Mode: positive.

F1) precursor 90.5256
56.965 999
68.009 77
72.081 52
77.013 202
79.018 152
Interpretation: No confident formula. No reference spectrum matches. Energy setting: 10.

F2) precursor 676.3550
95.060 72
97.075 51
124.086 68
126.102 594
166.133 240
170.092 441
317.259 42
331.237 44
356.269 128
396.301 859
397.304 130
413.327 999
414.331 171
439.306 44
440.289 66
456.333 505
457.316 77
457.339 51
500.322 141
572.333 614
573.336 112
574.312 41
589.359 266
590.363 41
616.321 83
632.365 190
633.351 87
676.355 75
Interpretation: Neutral losses: CO2 to 632.365, C6H8O6 to 500.322. No confident formula. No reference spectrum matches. Energy setting: 25.

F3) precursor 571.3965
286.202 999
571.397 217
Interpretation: A weak lead: CAR 8:1, C15H27NO4, [2M+H]+. This ion alone may not settle the call. Energy setting: 10.
Assigned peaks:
- 286.202 C15H28NO4+
- 571.397 C30H55N2O8+ (precursor)

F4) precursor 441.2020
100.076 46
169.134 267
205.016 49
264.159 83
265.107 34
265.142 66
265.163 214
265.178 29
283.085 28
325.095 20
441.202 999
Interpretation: By mass alone: 169.134 C9H17N2O+, 100.076 C5H10NO+. No confident formula. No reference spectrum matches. Energy setting: 20.

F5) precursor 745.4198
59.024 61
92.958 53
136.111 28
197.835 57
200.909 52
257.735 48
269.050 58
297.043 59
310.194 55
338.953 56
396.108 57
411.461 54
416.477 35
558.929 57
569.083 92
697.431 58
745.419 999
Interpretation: Best ion formula, uncertain: C32H66NaO17+. This ion alone may not settle the call. Energy setting: 25.

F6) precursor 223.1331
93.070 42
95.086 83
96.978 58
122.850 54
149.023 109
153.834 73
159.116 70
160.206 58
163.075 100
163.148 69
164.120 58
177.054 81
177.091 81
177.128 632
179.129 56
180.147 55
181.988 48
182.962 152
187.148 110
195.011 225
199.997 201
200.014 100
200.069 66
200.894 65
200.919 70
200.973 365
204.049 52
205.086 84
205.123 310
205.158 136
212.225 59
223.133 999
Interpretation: Ion formula C13H19O3+; adduct and structure open. Possibly formed in the source. Energy setting: 10.

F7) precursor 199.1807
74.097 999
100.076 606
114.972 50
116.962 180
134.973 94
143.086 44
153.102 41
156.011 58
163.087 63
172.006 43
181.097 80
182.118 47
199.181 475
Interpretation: Best ion formula, uncertain: C11H23N2O+. This spectrum alone may not be enough to confirm it. Energy setting: 20.
Candidates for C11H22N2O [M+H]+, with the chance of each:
- 3-cyclohexyl-1,1-diethylurea, CCN(CC)C(=O)NC1CCCCC1 (37%)
- not listed (63%)
Assigned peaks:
- 74.097 C4H12N+
- 100.076 C5H10NO+ (C6H13N lost)
- 199.181 C11H23N2O+ (precursor)

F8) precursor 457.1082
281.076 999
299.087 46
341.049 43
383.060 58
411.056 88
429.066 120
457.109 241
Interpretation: Neutral losses: C6H8O6 to 281.076. No confident formula. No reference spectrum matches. Energy setting: 15.

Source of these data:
Species named by the depositors: Homo sapiens
Data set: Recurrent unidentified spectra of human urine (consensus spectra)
